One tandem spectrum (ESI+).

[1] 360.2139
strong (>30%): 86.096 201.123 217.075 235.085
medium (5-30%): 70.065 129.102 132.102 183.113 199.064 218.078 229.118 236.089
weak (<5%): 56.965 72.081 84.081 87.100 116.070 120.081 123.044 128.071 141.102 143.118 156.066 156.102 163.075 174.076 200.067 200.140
Best ion formula, uncertain: C16H30N3O6+. The call may need more than this one scan. Some main peaks are unassigned, so the spectrum may be mixed. Retention 2.7 min.

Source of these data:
Sample origin: Homo sapiens
MS platform: Q Exactive
Dose: 10 mg feces
Method: C18 RP-UHPLC Q Exactive positive
Material: feces
Dataset: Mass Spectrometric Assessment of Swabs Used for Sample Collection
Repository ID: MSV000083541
